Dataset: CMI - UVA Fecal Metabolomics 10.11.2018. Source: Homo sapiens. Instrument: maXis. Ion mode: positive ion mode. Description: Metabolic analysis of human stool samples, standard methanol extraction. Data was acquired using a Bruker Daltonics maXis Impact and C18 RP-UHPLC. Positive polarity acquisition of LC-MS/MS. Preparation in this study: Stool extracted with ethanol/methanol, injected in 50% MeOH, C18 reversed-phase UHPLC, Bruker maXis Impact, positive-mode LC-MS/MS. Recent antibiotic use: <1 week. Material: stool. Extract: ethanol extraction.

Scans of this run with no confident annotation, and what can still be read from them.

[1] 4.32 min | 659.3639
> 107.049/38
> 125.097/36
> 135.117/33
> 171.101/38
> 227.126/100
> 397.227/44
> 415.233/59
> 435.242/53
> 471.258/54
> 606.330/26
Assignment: Ion formula probably C33H55O13+. A better scan would help confirm this.

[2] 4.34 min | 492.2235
> 105.033/34 C7H5O+
> 106.037/7
> 117.092/34 C6H13O2+
> 149.022/12
> 149.061/100 C9H9O2+
> 155.108/6
> 163.077/7
> 193.088/18 C14H11N+•
> 233.080/13 C13H13O4+
> 490.344/7
Assignment: Likely formula C25H30O9 ([M+NH4]+, ion C25H34NO9+). A better scan would help confirm this.

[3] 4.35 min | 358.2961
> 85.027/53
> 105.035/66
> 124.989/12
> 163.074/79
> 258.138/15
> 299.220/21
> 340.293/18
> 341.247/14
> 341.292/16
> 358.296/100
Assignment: Composition C20H40NO4+; not identified further. A better scan would help confirm this.

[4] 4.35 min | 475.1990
> 105.033/28 C7H5O+
> 117.091/22 C6H13O2+
> 149.022/21 C8H5O3+
> 149.061/100 C9H9O2+
> 163.077/49 C10H11O2+
> 193.086/18 C11H13O3+
> 205.125/11
> 261.121/12
> 419.141/10
> 473.287/11
Assignment: Ion formula probably C25H31O9+. A better scan would help confirm this.
Ranked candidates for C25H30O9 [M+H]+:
- O=C(OCCOCCOCCOCCOCCOC(=O)c1ccccc1)C(=O)c1ccccc1: 28%
- something else: 72%

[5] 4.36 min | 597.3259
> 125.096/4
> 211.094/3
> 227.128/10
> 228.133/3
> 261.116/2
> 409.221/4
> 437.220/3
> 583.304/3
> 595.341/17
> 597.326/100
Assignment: Composition C29H50NaO11+; not identified further. Another ion of the same compound would help confirm this.

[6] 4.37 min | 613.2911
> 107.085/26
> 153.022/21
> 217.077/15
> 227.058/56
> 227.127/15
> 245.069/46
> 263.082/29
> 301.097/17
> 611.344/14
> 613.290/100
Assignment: Unassigned.

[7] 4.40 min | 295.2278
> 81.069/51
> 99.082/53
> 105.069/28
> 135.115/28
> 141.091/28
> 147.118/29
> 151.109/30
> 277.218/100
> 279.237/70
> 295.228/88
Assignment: Composition C18H31O3+; not identified further.

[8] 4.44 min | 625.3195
> 97.103/3
> 125.096/10 C8H13O+
> 189.115/3
> 211.095/11 C9H16NaO4+
> 227.134/3
> 415.239/2
> 437.214/11 C21H34NaO8+ (C9H16O4 lost)
> 438.232/2
> 622.026/7
> 625.321/100 C30H50NaO12+ (precursor)
Assignment: Ion formula probably C30H50NaO12+.

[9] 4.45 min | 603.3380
> 97.101/16 C7H13+
> 125.097/28 C8H13O+
> 189.111/13 C9H17O4+
> 227.129/87 C12H19O4+
> 397.225/73 C21H33O7+
> 398.228/15
> 415.235/100 C21H35O8+ (C9H16O4 lost)
> 416.237/23
> 567.317/34 C30H47O10+ (2 H2O lost)
> 585.328/37 C30H49O11+ (H2O lost)
Assignment: Ion formula probably C30H51O12+.

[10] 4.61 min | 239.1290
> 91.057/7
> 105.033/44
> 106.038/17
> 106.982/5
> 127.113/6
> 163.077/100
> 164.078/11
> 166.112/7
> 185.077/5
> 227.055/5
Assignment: Likely formula C13H18O4 ([M+H]+, ion C13H19O4+).

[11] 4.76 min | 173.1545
> 83.049/7 C5H7O+ (C5H14O lost)
> 83.085/12 C6H11+ (C4H10O2 lost)
> 85.101/18 C6H13+ (C4H8O2 lost)
> 89.060/45
> 95.091/15
> 97.069/11
> 103.076/39 C5H11O2+ (C5H10 lost)
> 117.092/12 C6H13O2+ (C4H8 lost)
> 142.129/7
> 173.154/100 C10H21O2+ (precursor)
Assignment: Likely formula C10H20O2 ([M+H]+, ion C10H21O2+). A better scan would help confirm this.
Ranked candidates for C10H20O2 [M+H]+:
- Capric acid, CCCCCCCCCC(=O)O: 29%
- Methyl nonanoate, CCCCCCCCC(=O)OC: 23%
- something else: 48%

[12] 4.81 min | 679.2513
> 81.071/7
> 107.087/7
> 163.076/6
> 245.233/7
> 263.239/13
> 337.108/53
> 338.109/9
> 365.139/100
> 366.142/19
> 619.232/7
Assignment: Low-mass fragments fit 107.087 C8H11+, 81.071 C6H9+.

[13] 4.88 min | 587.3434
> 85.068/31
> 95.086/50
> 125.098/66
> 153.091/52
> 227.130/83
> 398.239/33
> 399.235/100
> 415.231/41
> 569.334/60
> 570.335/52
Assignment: Ion formula probably C30H51O11+. A better scan would help confirm this.

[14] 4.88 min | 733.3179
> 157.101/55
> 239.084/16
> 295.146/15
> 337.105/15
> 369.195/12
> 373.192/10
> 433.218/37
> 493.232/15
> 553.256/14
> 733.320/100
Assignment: Mass differences fit C6H12O6 to 553.256. Low-mass fragments fit 157.101 C12H13+.

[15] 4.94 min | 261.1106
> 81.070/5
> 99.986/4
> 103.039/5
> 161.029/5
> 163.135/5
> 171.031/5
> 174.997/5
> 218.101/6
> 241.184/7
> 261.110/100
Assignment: Ion formula probably C13H18NaO4+. A better scan would help confirm this.

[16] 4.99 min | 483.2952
> 82.074/6
> 93.069/11 C7H9+
> 126.107/7
> 181.117/6
> 253.141/100 C12H22NaO4+
> 254.142/10
> 261.112/10
> 383.257/7
> 481.278/8
> 483.300/10
Assignment: Ion formula probably C24H44NaO8+. A better scan would help confirm this.

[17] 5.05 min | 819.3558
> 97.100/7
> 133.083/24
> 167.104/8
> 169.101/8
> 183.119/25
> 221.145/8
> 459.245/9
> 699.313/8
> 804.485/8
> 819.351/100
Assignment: Low-mass fragments fit 169.101 C13H13+, 97.100 C7H13+.

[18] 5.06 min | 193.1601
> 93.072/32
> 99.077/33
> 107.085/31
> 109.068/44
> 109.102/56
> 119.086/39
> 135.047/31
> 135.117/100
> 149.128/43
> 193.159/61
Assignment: Ion formula probably C13H21O+.

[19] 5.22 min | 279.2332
> 79.053/19 C6H7+
> 81.070/100 C6H9+ (C12H22O2 lost)
> 93.070/13 C7H9+ (C11H22O2 lost)
> 95.086/70 C7H11+ (C11H20O2 lost)
> 107.086/17 C8H11+ (C10H20O2 lost)
> 109.101/26 C8H13+ (C10H18O2 lost)
> 121.099/17
> 123.118/30 C9H15+ (C9H16O2 lost)
> 149.133/15 C11H17+ (C7H14O2 lost)
> 279.232/42 C18H31O2+ (precursor)
Assignment: Likely the lipid FA 18:3 (C18H30O2, [M+H]+).

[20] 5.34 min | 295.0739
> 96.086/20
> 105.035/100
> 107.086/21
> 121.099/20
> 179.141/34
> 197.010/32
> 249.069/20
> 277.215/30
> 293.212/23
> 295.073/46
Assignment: Mass differences fit CH2O2 to 249.069. Low-mass fragments fit 107.086 C8H11+.

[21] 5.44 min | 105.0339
> 77.039/38 C6H5+ (CO lost)
> 95.049/11
> 105.034/100 C7H5O+ (precursor)
Assignment: Likely formula C7H4O ([M+H]+, ion C7H5O+). A better scan would help confirm this.
Ranked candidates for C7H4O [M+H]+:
- bicyclo[3.1.0]hexa-1,3,5-triene-2-carbaldehyde, O=Cc1ccc2cc1-2: 12%
- bicyclo[2.2.1]hepta-1(6),3,5-trien-2-one, O=C1C=C2C=C=C1C2: 6%
- hept-1-en-3,5-diyn-1-one, CC#CC#CC=C=O: 4%
- something else: 78%

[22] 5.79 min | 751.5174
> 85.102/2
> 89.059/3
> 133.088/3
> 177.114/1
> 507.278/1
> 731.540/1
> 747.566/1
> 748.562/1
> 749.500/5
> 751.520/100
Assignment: Ion formula probably C37H76NaO13+. Another ion of the same compound would help confirm this.

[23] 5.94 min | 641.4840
> 85.102/25 C6H13+
> 89.060/97 C4H9O2+
> 99.116/12 C7H15+
> 113.133/19 C8H17+
> 117.092/11 C6H13O2+
> 127.149/11 C9H19+
> 133.087/100 C6H13O3+
> 177.113/49 C8H17O4+
> 221.141/14
> 641.486/11 C33H69O11+ (precursor)
Assignment: [M+H]+ of C33H68O11; a weak lead is C13-Alcohol-10-ethoxylate, CCCCCCCCCCCCCOCCOCCOCCOCCOCCOCCOCCOCCOCCOCCO or something close to it.
Ranked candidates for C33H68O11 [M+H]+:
- C13-Alcohol-10-ethoxylate, CCCCCCCCCCCCCOCCOCCOCCOCCOCCOCCOCCOCCOCCOCCO: 34%
- CC(C)CCCCCCCCCCOCCOCCOCCOCCOCCOCCOCCOCCOCCOCCO: 3%
- something else: 63%

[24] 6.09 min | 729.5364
> 85.101/19 C6H13+
> 87.045/13 C4H7O2+
> 89.059/100 C4H9O2+
> 113.133/16 C8H17+
> 117.092/13 C6H13O2+
> 133.087/83 C6H13O3+
> 177.113/50 C8H17O4+
> 221.139/20 C10H21O5+
> 271.264/12 C17H35O2+
> 547.334/14 C24H51O13+ (C13H26 lost)
Assignment: [M+H]+ of C37H76O13; a weak lead is CCCCCCCCCCCCCOCCOCCOCCOCCOCCOCCOCCOCCOCCOCCOCCOCCO or something close to it.
Ranked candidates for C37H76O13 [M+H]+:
- CCCCCCCCCCCCCOCCOCCOCCOCCOCCOCCOCCOCCOCCOCCOCCOCCO: 36%
- CC(C)CCCCCCCCCCOCCOCCOCCOCCOCCOCCOCCOCCOCCOCCOCCOCCO: 6%
- CCCCCCC(CCCCC)COCCOCCOCCOCCOCCOCCOCCOCCOCCOCCOCCOCCO: 5%
- CCCCCCCC(CCCCC)OCCOCCOCCOCCOCCOCCOCCOCCOCCOCCOCCOCCO: 4%
- something else: 49%

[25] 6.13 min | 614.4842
> 85.101/20 C6H13+
> 89.060/81 C4H9O2+
> 133.087/100 C6H13O3+
> 177.113/53 C8H17O4+
> 183.211/20 C13H27+
> 221.140/25 C10H21O5+
> 415.256/35 C18H39O10+ (C13H29N lost)
> 597.459/52 C31H65O10+ (NH3 lost)
> 598.464/16
> 614.484/48 C31H68NO10+ (precursor)
Assignment: [M+NH4]+ of C31H64O10; a weak lead is CCCCCCCCCCCCCOCCOCCOCCOCCOCCOCCOCCOCCOCCO or something close to it.
Ranked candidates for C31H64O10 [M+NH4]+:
- CCCCCCCCCCCCCOCCOCCOCCOCCOCCOCCOCCOCCOCCO: 37%
- CC(C)CCCCCCCCCCOCCOCCOCCOCCOCCOCCOCCOCCOCCO: 6%
- CCCCCCCCCCC(C)COCCOCCOCCOCCOCCOCCOCCOCCOCCO: 4%
- something else: 53%

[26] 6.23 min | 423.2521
> 89.060/36 C4H9O2+
> 133.087/26 C6H13O3+
> 134.985/21 C3H4O4P+
> 152.996/25 C3H6O5P+
> 162.980/17 C4H4O5P+
> 180.991/100 C4H6O6P+
> 199.002/23
> 237.054/28 C8H14O6P+ (C12H26O lost)
> 239.150/14
> 311.128/12 C12H24O7P+ (C8H16 lost)
Assignment: Tentatively dibutyl 2-dibutoxyphosphorylbutanedioate, CCCCOC(=O)CC(C(=O)OCCCC)P(=O)(OCCCC)OCCCC (C20H39O7P, [M+H]+).
Ranked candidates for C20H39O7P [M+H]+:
- dibutyl 2-dibutoxyphosphorylbutanedioate, CCCCOC(=O)CC(C(=O)OCCCC)P(=O)(OCCCC)OCCCC: 53%
- something else: 47%

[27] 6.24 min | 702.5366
> 85.101/19 C6H13+
> 89.060/100 C4H9O2+
> 133.087/88 C6H13O3+
> 177.114/50 C8H17O4+
> 183.211/13 C13H27+
> 221.140/29 C10H21O5+
> 503.305/22 C22H47O12+ (C13H29N lost)
> 685.512/47 C35H73O12+ (NH3 lost)
> 686.515/27
> 702.540/81 C35H76NO12+ (precursor)
Assignment: [M+NH4]+ of C35H72O12; a weak lead is CCCCCCCCCCCCCOCCOCCOCCOCCOCCOCCOCCOCCOCCOCCOCCO or something close to it.
Ranked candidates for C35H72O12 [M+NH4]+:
- CCCCCCCCCCCCCOCCOCCOCCOCCOCCOCCOCCOCCOCCOCCOCCO: 41%
- CC(C)CCCCCCCCCCOCCOCCOCCOCCOCCOCCOCCOCCOCCOCCOCCO: 7%
- something else: 52%

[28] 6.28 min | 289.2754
> 84.048/9
> 85.101/76 C6H13+
> 89.061/60
> 99.119/7
> 107.071/100 C4H11O3+ (C13H26 lost)
> 108.073/15
> 113.133/21 C8H17+ (C9H20O3 lost)
> 127.146/9
> 245.004/10
> 249.946/8
Assignment: Likely formula C17H36O3 ([M+H]+, ion C17H37O3+). A better scan would help confirm this.
Ranked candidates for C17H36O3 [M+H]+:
- 2-(2-tridecoxyethoxy)ethanol, CCCCCCCCCCCCCOCCOCCO: 35%
- something else: 65%

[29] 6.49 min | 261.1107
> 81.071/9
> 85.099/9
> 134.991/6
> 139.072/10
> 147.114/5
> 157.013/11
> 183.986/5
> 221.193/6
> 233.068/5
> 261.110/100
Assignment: Ion formula probably C13H18NaO4+. A better scan would help confirm this.

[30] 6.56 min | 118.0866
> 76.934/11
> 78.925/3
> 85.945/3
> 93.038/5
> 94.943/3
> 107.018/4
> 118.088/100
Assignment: Composition C5H12NO2+; not identified further.

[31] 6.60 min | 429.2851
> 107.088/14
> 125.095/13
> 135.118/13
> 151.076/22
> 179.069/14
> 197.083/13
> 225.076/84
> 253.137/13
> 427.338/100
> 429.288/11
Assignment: Low-mass fragments fit 135.118 C10H15+.

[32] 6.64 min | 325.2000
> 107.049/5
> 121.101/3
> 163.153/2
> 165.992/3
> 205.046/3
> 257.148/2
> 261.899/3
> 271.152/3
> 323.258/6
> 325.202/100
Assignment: Low-mass fragments fit 121.101 C9H13+.

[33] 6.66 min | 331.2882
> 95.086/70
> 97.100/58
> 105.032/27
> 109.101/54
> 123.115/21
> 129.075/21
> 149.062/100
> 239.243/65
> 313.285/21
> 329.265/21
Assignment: Low-mass fragments fit 95.086 C7H11+.

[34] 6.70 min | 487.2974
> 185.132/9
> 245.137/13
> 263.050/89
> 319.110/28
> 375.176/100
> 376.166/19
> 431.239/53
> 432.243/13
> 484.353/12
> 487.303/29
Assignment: Ion formula probably C29H44O4P+.
